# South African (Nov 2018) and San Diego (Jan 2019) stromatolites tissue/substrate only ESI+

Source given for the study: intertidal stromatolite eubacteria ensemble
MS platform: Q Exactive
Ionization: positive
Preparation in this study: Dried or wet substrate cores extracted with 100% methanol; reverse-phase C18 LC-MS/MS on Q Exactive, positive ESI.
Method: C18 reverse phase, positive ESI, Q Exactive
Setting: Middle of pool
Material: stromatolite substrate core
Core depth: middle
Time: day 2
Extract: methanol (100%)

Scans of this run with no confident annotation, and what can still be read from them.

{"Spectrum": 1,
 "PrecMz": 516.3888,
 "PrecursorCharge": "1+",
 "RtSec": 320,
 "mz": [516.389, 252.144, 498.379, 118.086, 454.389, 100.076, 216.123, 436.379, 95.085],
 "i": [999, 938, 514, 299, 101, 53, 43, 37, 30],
 "ann": ["precursor", "C10H22NO6+", "C28H52NO6+ loss of H2O", "C5H12NO2+", "C27H52NO4+ loss of CH2O3", "C5H10NO+", "C10H18NO4+", "", ""]}
Assignment: Tentatively LDGCC 18:1, CCCCCCCCC=CCCCCCCCC(=O)OCC(O)COC(OCC[N+](C)(C)C)C(=O)[O-] or a related isomer (C28H53NO7, [M+H]+).
Ranked candidates for C28H53NO7 [M+H]+: 0.28 LDGCC 18:1, CCCCCCCCC=CCCCCCCCC(=O)OCC(O)COC(OCC[N+](C)(C)C)C(=O)[O-]; 0.72 not listed

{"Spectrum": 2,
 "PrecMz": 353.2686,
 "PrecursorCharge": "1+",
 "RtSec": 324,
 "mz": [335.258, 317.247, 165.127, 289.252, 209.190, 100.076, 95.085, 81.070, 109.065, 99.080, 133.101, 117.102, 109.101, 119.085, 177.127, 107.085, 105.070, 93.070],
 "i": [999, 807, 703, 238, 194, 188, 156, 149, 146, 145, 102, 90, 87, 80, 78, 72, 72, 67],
 "ann": ["C21H35O3+ loss of H2O", "C21H33O2+ loss of 2 H2O", "C11H17O+", "C20H33O+ loss of CH2O2 + H2O", "C14H25O+", "", "C7H11+", "C6H9+", "C7H9O+", "C6H11O+", "C10H13+", "", "C8H13+", "C9H11+", "C12H17O+", "C8H11+", "C8H9+", "C7H9+"]}
Assignment: C21H37O4+; most likely C21H36O4 as [M+H]+. No structure assigned.

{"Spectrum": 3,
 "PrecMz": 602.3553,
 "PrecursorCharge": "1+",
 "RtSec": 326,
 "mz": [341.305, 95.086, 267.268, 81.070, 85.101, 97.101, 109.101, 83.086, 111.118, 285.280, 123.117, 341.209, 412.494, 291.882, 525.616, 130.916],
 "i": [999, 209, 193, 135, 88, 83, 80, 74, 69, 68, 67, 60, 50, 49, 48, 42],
 "ann": ["C21H41O3+", "C7H11+", "C18H35O+", "C6H9+", "C6H13+", "C7H13+", "C8H13+", "C6H11+", "C8H15+", "C18H37O2+", "C9H15+", "", "", "", "", ""]}
Assignment: A weak lead: SQMG 18:0, C27H52O11S, [M+NH4]+.

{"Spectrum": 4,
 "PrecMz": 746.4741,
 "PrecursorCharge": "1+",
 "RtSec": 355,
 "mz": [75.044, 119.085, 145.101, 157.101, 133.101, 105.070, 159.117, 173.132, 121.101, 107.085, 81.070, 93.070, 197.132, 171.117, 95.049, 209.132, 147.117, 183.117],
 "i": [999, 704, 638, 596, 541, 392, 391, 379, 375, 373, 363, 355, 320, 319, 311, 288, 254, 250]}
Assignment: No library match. Formula candidates: C42H69NO8P+, score 0.23. By mass alone: 173.132 C13H17+, 171.117 C13H15+, 159.117 C12H15+, 157.101 C12H13+, 147.117 C11H15+, 145.101 C11H13+, 133.101 C10H13+, 121.101 C9H13+, 119.085 C9H11+, 107.085 C8H11+, 105.070 C8H9+, 95.049 C6H7O+, 93.070 C7H9+, 81.070 C6H9+, 75.044 C3H7O2+.

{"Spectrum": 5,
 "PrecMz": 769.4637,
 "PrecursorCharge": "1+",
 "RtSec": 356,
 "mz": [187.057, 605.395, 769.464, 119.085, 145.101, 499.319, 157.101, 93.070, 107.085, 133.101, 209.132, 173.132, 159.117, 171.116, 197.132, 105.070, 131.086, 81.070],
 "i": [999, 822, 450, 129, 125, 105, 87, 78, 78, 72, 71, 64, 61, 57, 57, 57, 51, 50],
 "ann": ["C6H12NaO5+", "C40H54NaO3+", "precursor", "C9H11+", "C11H13+", "", "C12H13+", "C7H9+", "C8H11+", "C10H13+", "C16H17+", "C13H17+", "C12H15+", "C13H15+", "C15H17+", "C8H9+", "C10H11+", "C6H9+"]}
Assignment: C46H66NaO8+; most likely C46H66O8 as [M+Na]+. No structure assigned.

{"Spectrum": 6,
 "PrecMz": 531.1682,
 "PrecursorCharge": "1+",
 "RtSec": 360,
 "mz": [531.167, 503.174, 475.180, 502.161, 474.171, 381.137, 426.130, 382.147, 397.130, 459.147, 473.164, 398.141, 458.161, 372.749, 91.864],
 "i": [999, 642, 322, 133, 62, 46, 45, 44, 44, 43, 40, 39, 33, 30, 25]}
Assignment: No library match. Formula candidates: C21H32NaO14+, score 0.54. Top candidate: [M+Na]+ of C21H32O14. Under C21H32NaO14+: assigned ions: 503.174 C20H32NaO13+, 459.147 C18H28NaO12+, 397.130 C13H26NaO12+, 381.137 C13H26NaO11+. Mass differences fit CO to 503.174.

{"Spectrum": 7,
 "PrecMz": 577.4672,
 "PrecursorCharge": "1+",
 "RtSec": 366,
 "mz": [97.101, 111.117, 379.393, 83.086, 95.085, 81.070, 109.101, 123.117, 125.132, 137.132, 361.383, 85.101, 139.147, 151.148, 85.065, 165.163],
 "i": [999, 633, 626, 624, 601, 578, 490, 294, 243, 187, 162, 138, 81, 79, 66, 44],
 "ann": ["C7H13+", "C8H15+", "C26H51O+", "C6H11+", "C7H11+", "C6H9+", "C8H13+", "C9H15+", "C9H17+", "C10H17+", "", "C6H13+", "C10H19+", "C11H19+", "C5H9O+", "C12H21+"]}
Assignment: Likely CC(O)CCCCCCCCCCCCCCCCCCCCCC(O)CCOC1OC(CO)C(O)C(O)C1O or a close isomer (C32H64O8, [M+H]+). Class: Fatty Acyls.
Ranked candidates for C32H64O8 [M+H]+: 0.77 CC(O)CCCCCCCCCCCCCCCCCCCCCC(O)CCOC1OC(CO)C(O)C(O)C1O; 0.23 not listed

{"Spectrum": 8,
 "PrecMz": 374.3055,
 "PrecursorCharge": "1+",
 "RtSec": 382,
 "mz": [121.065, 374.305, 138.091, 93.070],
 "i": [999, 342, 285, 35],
 "ann": ["C8H9O+", "precursor", "C8H12NO+", ""]}
Assignment: C24H40NO2+; most likely C24H39NO2 as [M+H]+. No structure assigned.

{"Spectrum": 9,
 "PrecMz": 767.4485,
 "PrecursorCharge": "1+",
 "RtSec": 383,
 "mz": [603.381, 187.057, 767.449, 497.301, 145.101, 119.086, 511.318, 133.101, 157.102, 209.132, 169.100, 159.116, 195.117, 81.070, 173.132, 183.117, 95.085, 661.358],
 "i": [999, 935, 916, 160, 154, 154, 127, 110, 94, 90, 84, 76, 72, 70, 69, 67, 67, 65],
 "ann": ["C40H52NaO3+", "C6H12NaO5+", "precursor", "C32H42NaO3+", "C11H13+", "C9H11+", "C33H44NaO3+", "C10H13+", "C12H13+", "C16H17+", "C13H13+", "C12H15+", "C15H15+", "C6H9+", "C13H17+", "C14H15+", "C7H11+", ""]}
Assignment: C46H64NaO8+; most likely C46H64O8 as [M+Na]+. No structure assigned.

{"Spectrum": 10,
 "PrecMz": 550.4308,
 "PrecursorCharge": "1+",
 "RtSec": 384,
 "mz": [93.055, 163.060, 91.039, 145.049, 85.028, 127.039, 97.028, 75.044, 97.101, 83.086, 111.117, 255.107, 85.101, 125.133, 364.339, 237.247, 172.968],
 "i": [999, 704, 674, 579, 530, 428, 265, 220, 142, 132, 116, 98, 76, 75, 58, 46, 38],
 "ann": ["C3H9O3+", "C6H11O5+", "C3H7O3+", "C6H9O4+", "C4H5O2+", "C6H7O3+", "C5H5O2+", "C3H7O2+", "C7H13+", "C6H11+", "C8H15+", "C9H19O8+", "C6H13+", "C9H17+", "", "", ""]}
Assignment: C29H60NO8+; most likely C29H56O8 as [M+NH4]+. No structure assigned.
Ranked candidates for C29H56O8 [M+NH4]+: 0.16 CC(=CCOCC(O)COC1OC(CO)C(O)C(O)C1O)CCCC(C)CCCC(C)CCCC(C)C (in silico); 0.04 CC(=CCOCC(CO)OC1OC(CO)C(O)C(O)C1O)CCCC(C)CCCC(C)CCCC(C)C (in silico); 0.80 not listed

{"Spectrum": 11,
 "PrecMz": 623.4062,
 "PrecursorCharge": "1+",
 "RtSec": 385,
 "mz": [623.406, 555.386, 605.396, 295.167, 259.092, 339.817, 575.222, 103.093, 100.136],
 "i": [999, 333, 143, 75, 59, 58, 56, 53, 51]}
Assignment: Composition C40H56NaO4+; not identified further. A better scan would help confirm this.

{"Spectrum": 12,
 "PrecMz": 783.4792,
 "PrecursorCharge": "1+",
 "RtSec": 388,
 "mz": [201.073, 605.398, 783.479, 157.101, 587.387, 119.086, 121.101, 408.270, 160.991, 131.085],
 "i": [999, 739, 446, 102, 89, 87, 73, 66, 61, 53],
 "ann": ["C7H14NaO5+", "C40H54NaO3+", "precursor", "C12H13+", "C40H52NaO2+", "C9H11+", "C9H13+", "", "", "C10H11+"]}
Assignment: C47H68NaO8+; most likely C47H68O8 as [M+Na]+. No structure assigned. A better scan would help confirm this.

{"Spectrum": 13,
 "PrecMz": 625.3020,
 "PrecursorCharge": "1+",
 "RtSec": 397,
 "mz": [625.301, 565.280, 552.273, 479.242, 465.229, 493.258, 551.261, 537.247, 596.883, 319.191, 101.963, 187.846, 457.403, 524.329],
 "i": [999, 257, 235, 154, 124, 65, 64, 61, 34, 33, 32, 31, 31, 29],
 "ann": ["precursor", "C34H37N4O4+ loss of C2H4O2", "", "C29H35O6+", "", "", "", "", "", "", "", "", "", ""]}
Assignment: C36H41N4O6+; most likely C36H40N4O6 as [M+H]+. No structure assigned.
Ranked candidates for C36H40N4O6 [M+H]+: 0.10 COC(=O)CCC1=C(C)c2cc3[nH]c(cc3C)cc3[nH]c(cc4nc(cc1n2)C(CCC(=O)OC)=C4C)c(CCC(=O)OC)c3C; 0.03 COC(=O)CCC1=C(C)c2cc3[nH]c(cc4[nH]c(cc5nc(cc1n2)C(CCC(=O)OC)=C5C)c(=C(C)O)c4C)c(=C(C)O)c3C; 0.87 not listed

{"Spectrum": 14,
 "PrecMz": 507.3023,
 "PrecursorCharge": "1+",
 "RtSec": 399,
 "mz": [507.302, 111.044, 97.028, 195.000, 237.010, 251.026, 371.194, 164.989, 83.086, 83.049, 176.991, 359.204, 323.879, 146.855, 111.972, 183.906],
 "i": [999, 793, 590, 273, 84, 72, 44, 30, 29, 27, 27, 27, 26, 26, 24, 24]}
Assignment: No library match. Formula: undetermined. By mass alone: 111.044 C6H7O2+, 97.028 C5H5O2+.

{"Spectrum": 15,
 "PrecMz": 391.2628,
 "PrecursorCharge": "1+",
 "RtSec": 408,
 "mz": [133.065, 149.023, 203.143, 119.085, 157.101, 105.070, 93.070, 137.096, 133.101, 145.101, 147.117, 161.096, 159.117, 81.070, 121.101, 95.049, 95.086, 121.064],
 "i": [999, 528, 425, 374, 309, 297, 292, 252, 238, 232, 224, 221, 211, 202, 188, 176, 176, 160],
 "ann": ["C9H9O+", "", "C14H19O+", "C9H11+", "C12H13+", "C8H9+", "C7H9+", "C9H13O+", "C10H13+", "C11H13+", "C11H15+", "C11H13O+", "C12H15+", "C6H9+", "C9H13+", "C6H7O+", "C7H11+", "C8H9O+"]}
Assignment: Tentative composition C27H35O2+.
Ranked candidates for C27H34O2 [M+H]+: 0.21 CC(C=CC=O)=CC=CC=C(C)C=CC=C(C)C=CC1=C(C)C(=O)CCC1(C)C (in silico); 0.79 not listed

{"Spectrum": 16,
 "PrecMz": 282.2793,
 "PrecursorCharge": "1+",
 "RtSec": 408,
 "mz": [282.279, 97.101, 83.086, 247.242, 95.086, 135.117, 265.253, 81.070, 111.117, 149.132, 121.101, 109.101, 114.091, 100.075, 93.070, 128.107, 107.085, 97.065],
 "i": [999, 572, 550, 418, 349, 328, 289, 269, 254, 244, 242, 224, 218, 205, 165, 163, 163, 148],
 "ann": ["precursor", "C7H13+", "C6H11+", "C18H31+ loss of H2O + NH3", "C7H11+", "C10H15+", "C18H33O+ loss of NH3", "C6H9+", "C8H15+", "C11H17+", "C9H13+", "C8H13+", "C6H12NO+", "C5H10NO+", "C7H9+", "C7H14NO+", "C8H11+", "C6H9O+"]}
Assignment: A weak lead: FA 18:1 amide, C18H35NO, [M+H]+.

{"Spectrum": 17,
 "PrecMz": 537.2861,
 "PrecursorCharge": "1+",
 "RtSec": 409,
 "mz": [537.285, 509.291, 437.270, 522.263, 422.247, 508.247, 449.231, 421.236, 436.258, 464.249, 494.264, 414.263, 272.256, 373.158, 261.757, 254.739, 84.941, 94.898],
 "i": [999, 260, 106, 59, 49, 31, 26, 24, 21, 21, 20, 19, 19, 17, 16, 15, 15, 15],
 "ann": ["precursor", "C32H37N4O2+ loss of CO", "C29H33N4+", "C32H34N4O3+•", "C30H32NO+", "C31H32N4O3+•", "", "", "", "", "", "", "", "C28H21O+", "", "", "", ""]}
Assignment: Tentative composition C33H37N4O3+.
Ranked candidates for C33H36N4O3 [M+H]+: 0.13 C=Cc1c(C)c2[nH]c1=CC1=NC(=Cc3[nH]c4c(c3C)C(=O)OC(=O)C4C3N=C(C=2)C(C)C3CCC)C(CC)=C1C; 0.10 C=Cc1c(C)c2cc3nc(c(C)c4nc(cc5[nH]c(cc1[nH]2)c(C)c5CC)C(C)=C4)C(CCC(=O)OC=O)C3C; 0.04 C=Cc1c2[nH]c(c1C)C=C1NC(=C3CC(=O)OC(=O)c4c3[nH]c(c4C)C=c3[nH]c(c(C)c3CC)=C2)C(CC)C1C; 0.73 not listed

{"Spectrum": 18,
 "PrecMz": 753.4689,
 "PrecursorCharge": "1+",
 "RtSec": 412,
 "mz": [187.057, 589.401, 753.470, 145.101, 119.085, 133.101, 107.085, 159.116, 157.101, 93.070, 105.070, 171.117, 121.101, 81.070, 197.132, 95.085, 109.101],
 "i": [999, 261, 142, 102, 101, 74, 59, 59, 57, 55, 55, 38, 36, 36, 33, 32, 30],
 "ann": ["C6H12NaO5+", "C40H54NaO2+", "precursor", "C11H13+", "C9H11+", "C10H13+", "C8H11+", "C12H15+", "C12H13+", "C7H9+", "C8H9+", "", "", "", "", "", ""]}
Assignment: C46H66NaO7+; most likely C46H66O7 as [M+Na]+. No structure assigned.
Ranked candidates for C46H66O7 [M+Na]+: 0.16 Myxoxanthophyll, CC(C=CC=C(C)C=CC=C(C)C=CC(OC1OC(C)C(O)C(O)C1O)C(C)(C)O)=CC=CC=C(C)C=CC=C(C)C=CC1=C(C)CC(O)CC1(C)C; 0.84 not listed

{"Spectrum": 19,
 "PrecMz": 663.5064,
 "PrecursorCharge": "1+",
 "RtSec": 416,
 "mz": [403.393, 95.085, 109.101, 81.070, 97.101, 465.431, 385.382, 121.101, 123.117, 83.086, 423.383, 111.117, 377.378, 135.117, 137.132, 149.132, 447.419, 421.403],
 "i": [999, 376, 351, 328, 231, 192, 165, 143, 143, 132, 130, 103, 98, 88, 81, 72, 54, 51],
 "ann": ["", "C7H11+", "C8H13+", "C6H9+", "C7H13+", "C30H57O3+", "", "C9H13+", "C9H15+", "C6H11+", "C27H51O3+", "C8H15+", "C26H49O+", "C10H15+", "C10H17+", "C11H17+", "", "C28H53O2+"]}
Assignment: C36H71O10+; most likely C36H70O10 as [M+H]+. No structure assigned.

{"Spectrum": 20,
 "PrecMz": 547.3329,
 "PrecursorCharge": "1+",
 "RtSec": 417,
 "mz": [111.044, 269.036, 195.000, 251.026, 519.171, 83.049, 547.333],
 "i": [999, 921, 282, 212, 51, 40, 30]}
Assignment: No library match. Formula candidates: C35H48O3P+, score 0.21. By mass alone: 111.044 C6H7O2+.

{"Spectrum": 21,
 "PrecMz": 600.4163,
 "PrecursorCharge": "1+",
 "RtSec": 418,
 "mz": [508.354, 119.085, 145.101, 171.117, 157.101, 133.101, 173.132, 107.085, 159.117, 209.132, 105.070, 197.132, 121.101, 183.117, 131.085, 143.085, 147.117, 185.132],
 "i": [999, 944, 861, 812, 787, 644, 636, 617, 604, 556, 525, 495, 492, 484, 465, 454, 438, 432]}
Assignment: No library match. Formula candidates: C36H59NO4P+, score 0.11. By mass alone: 173.132 C13H17+, 171.117 C13H15+, 159.117 C12H15+, 157.101 C12H13+, 147.117 C11H15+, 145.101 C11H13+, 143.085 C11H11+, 133.101 C10H13+, 131.085 C10H11+, 121.101 C9H13+, 119.085 C9H11+, 107.085 C8H11+, 105.070 C8H9+.

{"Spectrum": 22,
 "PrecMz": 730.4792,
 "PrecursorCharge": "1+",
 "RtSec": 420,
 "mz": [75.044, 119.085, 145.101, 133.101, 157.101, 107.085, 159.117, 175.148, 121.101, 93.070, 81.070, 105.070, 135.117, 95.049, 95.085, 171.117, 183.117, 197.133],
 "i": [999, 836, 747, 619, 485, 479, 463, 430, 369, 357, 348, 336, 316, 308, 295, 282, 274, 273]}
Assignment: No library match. Formula candidates: C42H69NO7P+, score 0.23. By mass alone: 171.117 C13H15+, 159.117 C12H15+, 157.101 C12H13+, 145.101 C11H13+, 135.117 C10H15+, 133.101 C10H13+, 121.101 C9H13+, 119.085 C9H11+, 107.085 C8H11+, 105.070 C8H9+, 95.085 C7H11+, 95.049 C6H7O+, 93.070 C7H9+, 81.070 C6H9+, 75.044 C3H7O2+.

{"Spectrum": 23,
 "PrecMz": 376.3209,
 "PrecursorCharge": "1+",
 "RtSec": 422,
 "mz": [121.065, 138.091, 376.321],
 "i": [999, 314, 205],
 "ann": ["C8H9O+", "C8H12NO+", "precursor"]}
Assignment: Likely N-[2-(4-hydroxyphenyl)ethyl]hexadecanamide, CCCCCCCCCCCCCCCC(=O)NCCc1ccc(O)cc1 or a close isomer (C24H41NO2, [M+H]+). Class: Phenols.
Ranked candidates for C24H41NO2 [M+H]+: 0.49 N-[2-(4-hydroxyphenyl)ethyl]hexadecanamide, CCCCCCCCCCCCCCCC(=O)NCCc1ccc(O)cc1; 0.51 not listed

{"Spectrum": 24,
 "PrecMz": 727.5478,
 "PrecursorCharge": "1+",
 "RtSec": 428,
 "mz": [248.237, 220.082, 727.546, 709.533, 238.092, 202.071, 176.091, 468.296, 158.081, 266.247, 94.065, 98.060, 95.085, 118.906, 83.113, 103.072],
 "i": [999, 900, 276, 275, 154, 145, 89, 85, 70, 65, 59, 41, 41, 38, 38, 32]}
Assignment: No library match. Formula: undetermined. By mass alone: 158.081 C7H12NO3+, 94.065 C6H8N+.

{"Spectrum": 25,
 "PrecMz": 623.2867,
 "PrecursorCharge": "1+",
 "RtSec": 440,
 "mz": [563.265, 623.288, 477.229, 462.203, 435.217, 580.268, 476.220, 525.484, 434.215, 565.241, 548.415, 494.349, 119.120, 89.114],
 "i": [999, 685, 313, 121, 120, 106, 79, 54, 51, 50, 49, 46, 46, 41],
 "ann": ["C34H35N4O4+ loss of C2H4O2", "precursor", "C30H29N4O2+", "C26H28N3O5+", "", "", "", "", "", "", "", "", "", ""]}
Assignment: C36H39N4O6+; most likely C36H38N4O6 as [M+H]+. No structure assigned.
Ranked candidates for C36H38N4O6 [M+H]+: 0.23 COC(=O)CCC1=C(C)C2=NC1=CC1=NC(=CC3=NC(=Cc4[nH]c(c(=C(C)O)c4C)=C2)C(C(C)=O)=C3C)C(C)=C1CCC(=O)OC; 0.08 CC=C1c2cc3[nH]c4c(c3C)C(=O)C(C(=O)OC)c4c3nc(cc4[nH]c(cc(n2)C1C)c(C(C)=O)c4C)C(C)C3CCC(=O)OC; 0.06 COC(=O)CCC1=C(C)c2cc3nc(cc4[nH]c(cc5[nH]c(cc1n2)c(CCC(=O)OC)c5C)c(CC=O)c4C)C(CC=O)=C3C; 0.63 not listed
